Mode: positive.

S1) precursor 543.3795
strong (>30%): 177.0542 415.2582 [C24H35N2O4+ loss of C8H16O]
medium (5-30%): 168.1372 [C10H18NO+] 239.2118 [C14H27N2O+] 248.1275 [C14H18NO3+] 469.3069 [C28H41N2O4+ loss of C4H10O]
weak (<5%): 54.9224 71.9853 115.9472 325.0574 350.0832 510.3999
Best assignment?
Ion formula probably C32H51N2O5+. Confidence 0.61. Eluted at 7.0 min.

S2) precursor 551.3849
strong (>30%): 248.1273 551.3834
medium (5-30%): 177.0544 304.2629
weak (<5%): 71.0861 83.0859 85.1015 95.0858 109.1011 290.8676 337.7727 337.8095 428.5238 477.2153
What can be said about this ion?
Low-mass fragments fit 109.1011 C8H13+, 95.0858 C7H11+, 85.1015 C6H13+, 83.0859 C6H11+. Tentative formulas, best first: C34H51N2O4+ 0.12. Eluted at 7.1 min.

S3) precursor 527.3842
strong (>30%): 177.0541 248.1280 [C14H18NO3+] 383.2314 [C23H31N2O3+ loss of C9H20O] 385.2480 [C23H33N2O3+ loss of C9H18O] 527.3825 [C32H51N2O4+ precursor]
medium (5-30%): 136.1112 [C9H14N+] 140.9364 168.0932 399.2642 [C24H35N2O3+ loss of C8H16O] 453.3096 [C28H41N2O3+ loss of C4H10O] 455.3264 [C28H43N2O3+ loss of C4H8O]
weak (<5%): 264.2341
Annotation?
Ion formula probably C32H51N2O4+. This ion alone may not settle the call. Confidence 0.55. Eluted at 6.8 min.

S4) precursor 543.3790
strong (>30%): 177.0544 415.2584 [C24H35N2O4+ loss of C8H16O]
medium (5-30%): 239.2118 [C14H27N2O+] 248.1277 [C14H18NO3+] 469.3045 [C28H41N2O4+ loss of C4H10O] 543.3773 [C32H51N2O5+ precursor]
weak (<5%): 100.0398 126.1276 168.1377 [C10H18NO+] 276.6996 355.2013 396.9776 400.1547 525.7304
Annotation?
Ion formula probably C32H51N2O5+. Confidence 0.61. Eluted at 6.9 min.

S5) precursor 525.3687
strong (>30%): 525.3681 [C32H49N2O4+ precursor]
medium (5-30%): 177.0540 248.1274 [C14H18NO3+] 397.2480 [C24H33N2O3+ loss of C8H16O]
weak (<5%): 73.0650 [C4H9O+] 87.9044 150.1285 [C10H16N+] 227.2197 278.2466 [C18H32NO+] 337.7149 337.7532
Best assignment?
Ion formula probably C32H49N2O4+. Confidence 0.80. Eluted at 6.8 min.
Ranked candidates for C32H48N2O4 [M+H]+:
  0.13 CCC=CCC=CCC=CCCCCCCCC(=O)NCCCCNC(=O)C=Cc1ccc(O)c(OC)c1
  0.87 none of these

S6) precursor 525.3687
strong (>30%): 525.3680 [C32H49N2O4+ precursor]
medium (5-30%): 177.0541 248.1270 [C14H18NO3+] 337.6902 453.3102 [C28H41N2O3+ loss of C4H8O]
weak (<5%): 118.8583 206.0254 207.1377 [C13H19O2+] 293.2569 355.1996 355.3534 469.3044 [C28H41N2O4+ loss of C4H8] 498.4618
What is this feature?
Ion C32H49N2O4+, likely [M+H]+ of C32H48N2O4; structure open. Class: Phenols. Confidence 0.82. Eluted at 6.9 min.
Ranked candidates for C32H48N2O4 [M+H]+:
  0.46 CCC=CCC=CCC=CCCCCCCCC(=O)NCCCCNC(=O)C=Cc1ccc(O)c(OC)c1
  0.54 none of these

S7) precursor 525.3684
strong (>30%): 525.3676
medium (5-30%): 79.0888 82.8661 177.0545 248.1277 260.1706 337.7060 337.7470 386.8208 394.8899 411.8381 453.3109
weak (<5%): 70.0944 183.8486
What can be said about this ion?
Ion formula probably C32H49N2O4+. This scan alone may not settle the call. Eluted at 6.8 min.

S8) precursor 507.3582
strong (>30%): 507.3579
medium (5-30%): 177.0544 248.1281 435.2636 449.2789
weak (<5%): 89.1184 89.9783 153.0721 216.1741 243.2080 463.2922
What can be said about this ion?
Tentative formulas, best first: C32H47N2O3+ 0.53. If right, neutral C32H46N2O3, [M+H]+. Under C32H47N2O3+: assigned ions: 449.2789 C28H37N2O3+, 435.2636 C27H35N2O3+, 248.1281 C14H18NO3+, 216.1741 C15H22N+. Eluted at 7.0 min.

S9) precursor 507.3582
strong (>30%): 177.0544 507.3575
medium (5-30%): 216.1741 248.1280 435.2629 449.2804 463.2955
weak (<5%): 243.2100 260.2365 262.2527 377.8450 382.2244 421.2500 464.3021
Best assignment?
Tentative formulas, best first: C32H47N2O3+ 0.67. Under C32H47N2O3+: fragments: 463.2955 C29H39N2O3+, 449.2804 C28H37N2O3+, 435.2629 C27H35N2O3+, 262.2527 C18H32N+, 260.2365 C18H30N+, 248.1280 C14H18NO3+, 243.2100 C18H27+, 216.1741 C15H22N+. Eluted at 7.0 min.

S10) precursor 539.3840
strong (>30%): 437.2791 [C27H37N2O3+ loss of C6H14O] 465.3103 [C29H41N2O3+ loss of C4H10O] 539.3832 [C33H51N2O4+ precursor]
medium (5-30%): 248.1276 [C14H18NO3+]
weak (<5%): 177.0544 190.1588 218.1891 337.7774 337.8148 436.2718
What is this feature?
Ion formula probably C33H51N2O4+. Confidence 0.73. Eluted at 7.0 min.

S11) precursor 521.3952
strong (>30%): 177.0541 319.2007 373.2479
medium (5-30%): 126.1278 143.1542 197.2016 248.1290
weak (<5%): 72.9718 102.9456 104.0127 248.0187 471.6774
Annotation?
Low-mass fragments fit 143.1542 C8H19N2+, 126.1278 C8H16N+. Eluted at 7.0 min.

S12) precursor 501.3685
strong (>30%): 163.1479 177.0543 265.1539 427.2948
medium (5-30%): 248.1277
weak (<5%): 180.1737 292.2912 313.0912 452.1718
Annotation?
Tentative formulas, best first: C30H49N2O4+ 0.82. Under C30H49N2O4+: fragment formulas: 427.2948 C26H39N2O3+, 265.1539 C14H21N2O3+, 248.1277 C14H18NO3+, 180.1737 C12H22N+, 163.1479 C12H19+. Eluted at 6.9 min.

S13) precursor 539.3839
strong (>30%): 437.2789 [C27H37N2O3+ loss of C6H14O] 465.3105 [C29H41N2O3+ loss of C4H10O] 539.3846 [C33H51N2O4+ precursor]
medium (5-30%): 177.0543 248.1268 337.7327 337.7725
weak (<5%): 84.0944 105.0657 202.8719 310.7859
Identity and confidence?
Ion formula probably C33H51N2O4+. Confidence 0.73. Eluted at 7.0 min.

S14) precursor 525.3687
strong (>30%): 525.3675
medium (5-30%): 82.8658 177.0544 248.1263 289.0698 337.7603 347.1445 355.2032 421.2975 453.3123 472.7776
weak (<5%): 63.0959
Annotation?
Ion formula probably C32H49N2O4+. Eluted at 6.9 min.

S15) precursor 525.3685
strong (>30%): 525.3675 [C32H49N2O4+ precursor]
medium (5-30%): 177.0542 248.1276 [C14H18NO3+] 453.3110 [C28H41N2O3+ loss of C4H8O]
weak (<5%): 278.2478 [C18H32NO+] 355.2013 [C21H27N2O3+ loss of C11H22O] 390.7347
Which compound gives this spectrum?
Ion C32H49N2O4+, likely [M+H]+ of C32H48N2O4; structure open. Class: Phenols. Confidence 0.84. Eluted at 6.8 min.
Ranked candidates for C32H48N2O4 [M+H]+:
  0.46 CCC=CCC=CCC=CCCCCCCCC(=O)NCCCCNC(=O)C=Cc1ccc(O)c(OC)c1
  0.54 none of these

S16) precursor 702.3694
strong (>30%): 301.2154 [C20H29O2+]
medium (5-30%): 85.0288 [C4H5O2+] 97.0288 [C5H5O2+] 145.0493 [C6H9O4+] 163.0607 [C6H11O5+] 255.2110 [C19H27+] 337.7170 337.7570
weak (<5%): 68.9434 149.9862
What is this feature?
Ion formula probably C34H56NO14+. Class: Prenol lipids. Confidence 0.57. Eluted at 6.9 min.

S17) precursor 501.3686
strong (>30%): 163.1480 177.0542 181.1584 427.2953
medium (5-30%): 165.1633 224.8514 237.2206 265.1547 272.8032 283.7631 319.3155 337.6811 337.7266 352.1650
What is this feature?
Low-mass fragments fit 165.1633 C12H21+, 163.1480 C12H19+. Tentative formulas, best first: C30H49N2O4+ 0.47. Eluted at 6.8 min.

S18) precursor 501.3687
strong (>30%): 163.1478 [C12H19+] 177.0543 265.1541 [C14H21N2O3+] 427.2947 [C26H39N2O3+ loss of C4H10O]
medium (5-30%): 180.1743 [C12H22N+] 248.1275 [C14H18NO3+]
weak (<5%): 63.0210 74.9150 89.1078 107.0855 121.1012 145.0280 169.8189 254.8940
Which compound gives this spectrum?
Ion formula probably C30H49N2O4+. This ion alone may not settle the call. Confidence 0.57. Eluted at 6.9 min.

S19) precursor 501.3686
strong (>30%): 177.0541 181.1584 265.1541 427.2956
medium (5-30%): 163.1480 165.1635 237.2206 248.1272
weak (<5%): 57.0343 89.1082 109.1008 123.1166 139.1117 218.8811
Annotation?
Tentative formulas, best first: C30H49N2O4+ 0.87. Under C30H49N2O4+: assigned ions: 427.2956 C26H39N2O3+, 265.1541 C14H21N2O3+, 248.1272 C14H18NO3+, 237.2206 C16H29O+, 181.1584 C12H21O+, 165.1635 C12H21+, 163.1480 C12H19+, 123.1166 C9H15+. Eluted at 6.8 min.

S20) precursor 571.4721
strong (>30%): 83.0859 [C6H11+] 571.4708 [C37H63O4+ precursor]
medium (5-30%): 55.0549 [C4H7+] 57.0705 [C4H9+] 67.0547 [C5H7+] 69.0704 [C5H9+] 79.0547 [C6H7+] 81.0704 [C6H9+] 93.0701 [C7H9+] 95.0858 [C7H11+] 97.1015 [C7H13+] 111.1170 [C8H15+] 121.1011 [C9H13+] 135.1168 [C10H15+]
Which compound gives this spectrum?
Ion formula probably C37H63O4+. Eluted at 7.2 min.

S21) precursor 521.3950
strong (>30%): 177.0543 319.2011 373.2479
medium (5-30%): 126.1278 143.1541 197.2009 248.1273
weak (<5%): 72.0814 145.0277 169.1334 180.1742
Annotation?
Low-mass fragments fit 143.1541 C8H19N2+, 126.1278 C8H16N+. Eluted at 7.0 min.

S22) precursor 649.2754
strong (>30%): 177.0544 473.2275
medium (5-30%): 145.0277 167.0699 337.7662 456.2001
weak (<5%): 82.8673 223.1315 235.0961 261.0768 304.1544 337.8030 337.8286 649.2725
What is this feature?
Tentative formulas, best first: C35H41N2O10+ 0.30. Eluted at 6.9 min.

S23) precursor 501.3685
strong (>30%): 163.1478 [C12H19+] 177.0543 265.1542 [C14H21N2O3+] 427.2946 [C26H39N2O3+ loss of C4H10O]
medium (5-30%): 248.1274 [C14H18NO3+]
weak (<5%): 89.1078 107.0857 121.1012 145.0287 180.1746 234.2213 246.1114 265.1260 311.8532
What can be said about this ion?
Ion formula probably C30H49N2O4+. This ion alone may not settle the call. Confidence 0.58. Eluted at 6.9 min.

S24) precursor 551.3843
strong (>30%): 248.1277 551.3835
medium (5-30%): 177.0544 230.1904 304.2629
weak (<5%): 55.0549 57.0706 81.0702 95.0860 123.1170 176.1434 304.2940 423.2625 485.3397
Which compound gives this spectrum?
Tentative formulas, best first: C34H51N2O4+ 0.55. Under C34H51N2O4+: assigned ions: 423.2625 C26H35N2O3+, 304.2629 C20H34NO+, 248.1277 C14H18NO3+, 230.1904 C16H24N+, 95.0860 C7H11+, 57.0706 C4H9+. Eluted at 7.2 min.

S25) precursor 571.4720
strong (>30%): 69.0705 [C5H9+] 83.0858 [C6H11+] 97.1014 [C7H13+] 571.4725 [C37H63O4+ precursor]
medium (5-30%): 55.0548 [C4H7+] 57.0706 [C4H9+] 79.0546 [C6H7+] 81.0704 [C6H9+] 93.0702 [C7H9+] 95.0859 [C7H11+] 109.1013 [C8H13+] 121.1011 [C9H13+] 135.1166 [C10H15+] 337.7674
Best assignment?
Ion formula probably C37H63O4+. Eluted at 7.2 min.

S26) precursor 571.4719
strong (>30%): 69.0705 [C5H9+] 81.0703 [C6H9+] 83.0859 [C6H11+] 97.1013 [C7H13+] 571.4716 [C37H63O4+ precursor]
medium (5-30%): 55.0549 [C4H7+] 67.0549 [C5H7+] 71.0861 [C5H11+] 93.0701 [C7H9+] 95.0858 [C7H11+] 107.0856 [C8H11+] 111.1170 [C8H15+] 121.1013 [C9H13+] 337.7761
Annotation?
Ion formula probably C37H63O4+. Eluted at 7.2 min.

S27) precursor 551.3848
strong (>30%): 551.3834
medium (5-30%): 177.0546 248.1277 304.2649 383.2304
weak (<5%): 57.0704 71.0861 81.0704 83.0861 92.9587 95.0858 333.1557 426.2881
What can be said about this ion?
Low-mass fragments fit 95.0858 C7H11+, 81.0704 C6H9+, 57.0704 C4H9+. Eluted at 7.2 min.

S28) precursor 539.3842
strong (>30%): 177.0544 507.3576 [C32H47N2O3+ loss of CH4O] 539.3833 [C33H51N2O4+ precursor]
medium (5-30%): 223.2160 [C14H27N2+] 248.1277 [C14H18NO3+] 399.2634 [C24H35N2O3+ loss of C9H16O]
weak (<5%): 99.0805 [C6H11O+] 206.1896 [C14H24N+] 260.2374 [C18H30N+] 275.2351 337.7692 337.8065 411.2591 435.2621
Which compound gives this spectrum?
Ion C33H51N2O4+, likely [M+H]+ of C33H50N2O4; structure open. Confidence 0.71. Eluted at 7.1 min.

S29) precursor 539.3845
strong (>30%): 177.0543 507.3575 [C32H47N2O3+ loss of CH4O] 539.3835 [C33H51N2O4+ precursor]
medium (5-30%): 99.0807 [C6H11O+] 248.1275 [C14H18NO3+] 399.2636 [C24H35N2O3+ loss of C9H16O]
weak (<5%): 145.0292 [C9H5O2+] 206.1911 [C14H24N+] 223.2166 [C14H27N2+] 275.2362 [C19H31O+] 337.7626 337.7990 435.2613 441.3150 [C32H41O+ loss of CH10N2O3]
What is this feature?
Ion C33H51N2O4+, likely [M+H]+ of C33H50N2O4; structure open. Confidence 0.71. Eluted at 7.1 min.

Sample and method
Source: Nandina domestica
Mass spectrometer: Orbitrap Fusion
Material: stem
Setting: botanical garden, adult live plants
Project: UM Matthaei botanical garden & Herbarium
Keywords: Plant peptides
MassIVE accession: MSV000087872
